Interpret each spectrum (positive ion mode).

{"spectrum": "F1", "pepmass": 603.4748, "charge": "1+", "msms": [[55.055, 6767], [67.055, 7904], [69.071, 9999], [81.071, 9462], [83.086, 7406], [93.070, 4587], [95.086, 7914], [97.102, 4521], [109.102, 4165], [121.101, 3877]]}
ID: Low-mass fragments fit 121.101 C9H13+, 109.102 C8H13+, 97.102 C7H13+, 95.086 C7H11+, 93.070 C7H9+, 83.086 C6H11+, 81.071 C6H9+, 69.071 C5H9+. Tentative formulas, best first: C34H68O6P+ (score 0.46, explains 76%). Elutes at 23.2 min.

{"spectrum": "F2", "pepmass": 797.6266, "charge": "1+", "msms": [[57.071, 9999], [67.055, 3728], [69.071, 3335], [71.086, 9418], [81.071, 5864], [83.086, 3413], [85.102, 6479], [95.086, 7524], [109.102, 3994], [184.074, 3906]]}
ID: Low-mass fragments fit 109.102 C8H13+, 95.086 C7H11+, 85.102 C6H13+, 83.086 C6H11+, 81.071 C6H9+. Elutes at 23.4 min.

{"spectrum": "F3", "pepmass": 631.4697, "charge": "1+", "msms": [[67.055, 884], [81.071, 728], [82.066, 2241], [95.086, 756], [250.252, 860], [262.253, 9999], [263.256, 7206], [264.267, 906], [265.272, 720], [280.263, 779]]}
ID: Low-mass fragments fit 95.086 C7H11+, 82.066 C5H8N+. Elutes at 23.5 min.

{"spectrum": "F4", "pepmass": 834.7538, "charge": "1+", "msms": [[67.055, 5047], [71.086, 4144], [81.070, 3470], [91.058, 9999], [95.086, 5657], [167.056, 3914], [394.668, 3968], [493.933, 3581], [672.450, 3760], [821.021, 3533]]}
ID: Best ion formula, uncertain: C52H100NO6+. Elutes at 23.6 min.

{"spectrum": "F5", "pepmass": 685.5530, "charge": "1+", "msms": [[81.071, 1113, "C6H9+"], [83.087, 956, "C6H11+"], [91.058, 2137], [95.086, 1329, "C7H11+"], [109.102, 1291, "C8H13+"], [147.117, 1137, "C11H15+"], [161.133, 1183, "C12H17+"], [299.198, 2344], [317.209, 9999, "C18H30NaO3+"], [685.554, 2910, "precursor"]]}
ID: A weak lead: CE 18:3;O, C45H74O3, [M+Na]+. Elutes at 23.6 min.

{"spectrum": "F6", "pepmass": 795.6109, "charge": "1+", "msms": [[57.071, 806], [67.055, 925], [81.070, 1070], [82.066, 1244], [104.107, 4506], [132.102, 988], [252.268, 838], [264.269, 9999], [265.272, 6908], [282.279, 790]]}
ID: Low-mass fragments fit 132.102 C6H14NO2+, 104.107 C5H14NO+, 82.066 C5H8N+, 81.070 C6H9+. Elutes at 23.6 min.

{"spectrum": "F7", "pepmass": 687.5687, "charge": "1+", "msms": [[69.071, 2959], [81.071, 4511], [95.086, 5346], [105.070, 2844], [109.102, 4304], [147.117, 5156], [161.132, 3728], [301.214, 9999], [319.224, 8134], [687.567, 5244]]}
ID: Low-mass fragments fit 109.102 C8H13+, 105.070 C8H9+, 95.086 C7H11+, 81.071 C6H9+. Elutes at 23.7 min.

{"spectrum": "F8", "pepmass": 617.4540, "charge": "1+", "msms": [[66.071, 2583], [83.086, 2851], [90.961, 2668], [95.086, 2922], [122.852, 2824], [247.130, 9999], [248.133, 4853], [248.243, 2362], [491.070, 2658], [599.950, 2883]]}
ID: Low-mass fragments fit 95.086 C7H11+, 83.086 C6H11+. Elutes at 23.8 min.

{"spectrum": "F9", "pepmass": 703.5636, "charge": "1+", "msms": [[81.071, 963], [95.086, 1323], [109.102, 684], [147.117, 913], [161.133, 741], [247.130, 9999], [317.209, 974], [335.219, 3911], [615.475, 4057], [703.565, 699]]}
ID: Best ion formula, uncertain: C45H76NaO4+. Elutes at 23.8 min.

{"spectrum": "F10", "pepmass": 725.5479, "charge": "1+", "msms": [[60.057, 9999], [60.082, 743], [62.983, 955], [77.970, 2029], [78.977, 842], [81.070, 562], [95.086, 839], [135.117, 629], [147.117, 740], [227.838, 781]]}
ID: Low-mass fragments fit 95.086 C7H11+, 81.070 C6H9+. Elutes at 23.9 min.

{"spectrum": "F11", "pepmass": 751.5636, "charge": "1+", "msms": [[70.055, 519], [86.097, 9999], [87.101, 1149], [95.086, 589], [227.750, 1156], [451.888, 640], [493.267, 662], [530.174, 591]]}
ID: Low-mass fragments fit 95.086 C7H11+, 86.097 C5H12N+. Elutes at 23.9 min.

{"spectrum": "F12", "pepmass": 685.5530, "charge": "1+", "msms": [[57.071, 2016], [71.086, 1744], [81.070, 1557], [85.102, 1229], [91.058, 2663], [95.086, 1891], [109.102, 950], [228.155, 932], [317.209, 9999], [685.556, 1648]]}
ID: Ion C45H74NaO3+, likely [M+Na]+ of C45H74O3; structure open. Elutes at 24.0 min.

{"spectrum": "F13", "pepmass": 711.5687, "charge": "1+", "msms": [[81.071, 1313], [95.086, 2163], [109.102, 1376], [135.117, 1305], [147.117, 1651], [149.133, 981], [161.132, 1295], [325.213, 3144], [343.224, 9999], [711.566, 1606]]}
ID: Best ion formula, uncertain: C47H76NaO3+. Elutes at 24.0 min.

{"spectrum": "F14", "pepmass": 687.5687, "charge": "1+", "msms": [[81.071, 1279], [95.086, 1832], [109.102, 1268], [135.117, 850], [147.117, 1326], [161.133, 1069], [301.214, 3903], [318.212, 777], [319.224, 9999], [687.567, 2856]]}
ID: Best ion formula, uncertain: C45H76NaO3+. Elutes at 24.0 min.

{"spectrum": "F15", "pepmass": 911.7310, "charge": "1+", "msms": [[67.055, 2510, "C5H7+"], [71.086, 2367, "C5H11+"], [81.071, 3576, "C6H9+"], [83.086, 2160, "C6H11+"], [95.086, 3647, "C7H11+"], [109.101, 2286, "C8H13+"], [247.130, 3547], [335.220, 2964, "C18H32NaO4+"], [567.402, 2204], [823.643, 9999, "C50H88NaO7+"]]}
ID: Best ion formula, uncertain: C55H100NaO8+. Elutes at 24.2 min.

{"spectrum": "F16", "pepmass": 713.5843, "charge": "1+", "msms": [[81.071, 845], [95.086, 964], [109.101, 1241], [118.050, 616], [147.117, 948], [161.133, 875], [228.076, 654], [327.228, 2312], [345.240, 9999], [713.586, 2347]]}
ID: Low-mass fragments fit 161.133 C12H17+, 118.050 C4H8NO3+, 109.101 C8H13+, 95.086 C7H11+, 81.071 C6H9+. Elutes at 24.3 min.

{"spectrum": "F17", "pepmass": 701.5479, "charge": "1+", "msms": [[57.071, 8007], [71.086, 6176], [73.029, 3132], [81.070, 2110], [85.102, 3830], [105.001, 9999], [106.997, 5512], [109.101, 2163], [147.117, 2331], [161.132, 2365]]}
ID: Low-mass fragments fit 147.117 C11H15+, 109.101 C8H13+, 85.102 C6H13+, 81.070 C6H9+, 73.029 C3H5O2+. Elutes at 24.4 min.

{"spectrum": "F18", "pepmass": 705.5792, "charge": "1+", "msms": [[57.071, 1001, "C4H9+"], [81.071, 1600, "C6H9+"], [83.011, 1198, "C2H4NaO2+"], [95.086, 1036, "C7H11+"], [109.102, 1335, "C8H13+"], [147.117, 1388, "C11H15+"], [207.099, 9999, "C10H16NaO3+"], [319.224, 1339], [327.079, 1196], [575.443, 3122]]}
ID: Best ion formula, uncertain: C45H78NaO4+. This ion alone may not settle the call. Elutes at 24.4 min.

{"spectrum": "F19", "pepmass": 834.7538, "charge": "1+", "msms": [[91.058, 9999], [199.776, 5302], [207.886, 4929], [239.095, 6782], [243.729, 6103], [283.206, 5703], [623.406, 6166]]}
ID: Ion formula C52H100NO6+; adduct and structure open. This scan alone may not settle the call. Some main peaks are unassigned, so the spectrum may be mixed. Elutes at 24.9 min.

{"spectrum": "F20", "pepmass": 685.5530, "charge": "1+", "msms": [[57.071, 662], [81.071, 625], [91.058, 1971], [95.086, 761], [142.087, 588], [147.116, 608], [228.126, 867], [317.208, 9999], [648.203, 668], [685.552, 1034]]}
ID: Best ion formula, uncertain: C45H74NaO3+. This scan alone may not settle the call. Elutes at 25.0 min.

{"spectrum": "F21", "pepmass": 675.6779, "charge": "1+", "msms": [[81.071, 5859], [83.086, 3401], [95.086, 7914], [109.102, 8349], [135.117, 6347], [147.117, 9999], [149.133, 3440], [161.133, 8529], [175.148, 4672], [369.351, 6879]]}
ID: Low-mass fragments fit 149.133 C11H17+, 109.102 C8H13+, 95.086 C7H11+, 83.086 C6H11+, 81.071 C6H9+. Elutes at 25.6 min.

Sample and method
Organism or sample type: Homo sapiens
Instrument: Q Exactive Plus
Sample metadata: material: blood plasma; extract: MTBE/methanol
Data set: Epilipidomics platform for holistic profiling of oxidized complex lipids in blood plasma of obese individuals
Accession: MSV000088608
